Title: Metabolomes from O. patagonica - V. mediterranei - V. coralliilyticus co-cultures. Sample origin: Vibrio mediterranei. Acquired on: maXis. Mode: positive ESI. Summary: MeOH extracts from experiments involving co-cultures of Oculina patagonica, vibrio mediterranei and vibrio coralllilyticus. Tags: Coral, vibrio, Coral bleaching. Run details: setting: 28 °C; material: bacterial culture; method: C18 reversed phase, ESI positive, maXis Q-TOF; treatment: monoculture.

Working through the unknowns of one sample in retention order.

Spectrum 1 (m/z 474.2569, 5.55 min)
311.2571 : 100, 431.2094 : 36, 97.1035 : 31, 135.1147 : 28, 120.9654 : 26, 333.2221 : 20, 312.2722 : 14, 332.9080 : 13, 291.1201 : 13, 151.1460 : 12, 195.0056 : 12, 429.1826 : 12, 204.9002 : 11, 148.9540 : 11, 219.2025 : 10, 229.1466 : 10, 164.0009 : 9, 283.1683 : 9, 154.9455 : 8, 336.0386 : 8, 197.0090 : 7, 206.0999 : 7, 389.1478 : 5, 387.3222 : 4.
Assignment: Probably LPE 16:1, C21H42NO7P, as [M+Na]+.

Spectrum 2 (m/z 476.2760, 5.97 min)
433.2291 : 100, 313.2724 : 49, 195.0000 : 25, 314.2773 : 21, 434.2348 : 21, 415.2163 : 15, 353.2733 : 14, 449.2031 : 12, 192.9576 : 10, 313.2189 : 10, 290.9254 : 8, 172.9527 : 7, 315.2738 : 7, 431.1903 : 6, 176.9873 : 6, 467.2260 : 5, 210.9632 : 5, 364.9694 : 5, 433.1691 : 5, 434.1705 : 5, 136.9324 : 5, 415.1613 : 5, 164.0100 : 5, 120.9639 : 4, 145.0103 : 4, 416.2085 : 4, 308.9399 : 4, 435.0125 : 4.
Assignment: The ion is C21H44NNaO7P+. A better scan would help confirm this.

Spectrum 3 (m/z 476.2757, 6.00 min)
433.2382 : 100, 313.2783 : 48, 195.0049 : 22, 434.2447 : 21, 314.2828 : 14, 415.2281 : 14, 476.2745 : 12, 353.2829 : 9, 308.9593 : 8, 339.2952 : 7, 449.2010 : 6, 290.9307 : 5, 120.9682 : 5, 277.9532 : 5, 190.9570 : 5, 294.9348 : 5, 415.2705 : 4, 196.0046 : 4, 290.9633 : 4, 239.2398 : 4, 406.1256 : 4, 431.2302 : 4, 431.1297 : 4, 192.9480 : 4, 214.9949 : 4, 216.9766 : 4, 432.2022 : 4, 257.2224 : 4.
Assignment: Best ion formula, uncertain: C21H44NNaO7P+.

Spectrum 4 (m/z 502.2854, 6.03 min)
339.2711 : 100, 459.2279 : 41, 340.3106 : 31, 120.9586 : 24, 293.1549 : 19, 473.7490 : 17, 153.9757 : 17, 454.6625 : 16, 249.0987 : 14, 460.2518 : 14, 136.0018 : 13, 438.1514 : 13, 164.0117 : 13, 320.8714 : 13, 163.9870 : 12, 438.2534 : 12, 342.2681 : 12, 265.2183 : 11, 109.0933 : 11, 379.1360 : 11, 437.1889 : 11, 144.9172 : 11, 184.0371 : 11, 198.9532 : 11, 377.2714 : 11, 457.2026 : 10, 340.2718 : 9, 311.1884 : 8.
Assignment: Best ion formula, uncertain: C23H46NNaO7P+. A better scan would help confirm this.

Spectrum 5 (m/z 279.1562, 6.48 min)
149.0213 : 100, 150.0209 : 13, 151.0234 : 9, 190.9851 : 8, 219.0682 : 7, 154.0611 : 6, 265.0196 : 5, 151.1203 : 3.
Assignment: Best ion formula, uncertain: C14H24NaO4+.
Peak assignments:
  149.0213 = C6H6NaO3+ (loss of C8H18O)

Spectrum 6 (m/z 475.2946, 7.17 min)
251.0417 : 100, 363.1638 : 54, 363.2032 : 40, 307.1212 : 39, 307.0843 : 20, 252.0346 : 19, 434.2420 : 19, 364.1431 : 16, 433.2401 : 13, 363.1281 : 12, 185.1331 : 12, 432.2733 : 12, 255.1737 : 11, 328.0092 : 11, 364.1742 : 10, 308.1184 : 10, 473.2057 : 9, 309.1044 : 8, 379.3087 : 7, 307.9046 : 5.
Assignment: The ion is C28H44O4P+. A better scan would help confirm this. Some main peaks are unassigned, so the spectrum may be mixed.

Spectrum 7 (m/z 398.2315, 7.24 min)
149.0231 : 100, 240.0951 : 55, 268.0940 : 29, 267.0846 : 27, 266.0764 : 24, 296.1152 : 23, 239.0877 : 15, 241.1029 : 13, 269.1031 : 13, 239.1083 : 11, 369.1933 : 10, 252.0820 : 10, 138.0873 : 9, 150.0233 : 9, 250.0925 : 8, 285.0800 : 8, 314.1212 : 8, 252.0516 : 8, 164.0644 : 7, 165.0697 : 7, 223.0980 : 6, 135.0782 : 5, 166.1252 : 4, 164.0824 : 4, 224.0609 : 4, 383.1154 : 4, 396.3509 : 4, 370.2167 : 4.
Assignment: [M+H]+ of C24H31NO4; best candidate, uncertain: Diethylamino hydroxybenzoyl hexyl benzoate, CCCCCCOC(=O)c1ccccc1C(=O)c1ccc(N(CC)CC)cc1O.

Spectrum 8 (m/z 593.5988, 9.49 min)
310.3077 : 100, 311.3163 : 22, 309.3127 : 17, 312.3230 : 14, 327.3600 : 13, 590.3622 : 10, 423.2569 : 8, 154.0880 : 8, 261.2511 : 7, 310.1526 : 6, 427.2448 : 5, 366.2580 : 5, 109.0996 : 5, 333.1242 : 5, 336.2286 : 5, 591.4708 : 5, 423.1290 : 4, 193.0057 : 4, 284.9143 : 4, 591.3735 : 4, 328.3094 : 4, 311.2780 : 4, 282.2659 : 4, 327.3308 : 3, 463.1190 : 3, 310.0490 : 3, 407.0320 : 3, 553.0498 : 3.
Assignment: Best ion formula, uncertain: C38H77N2O2+. A better scan would help confirm this.
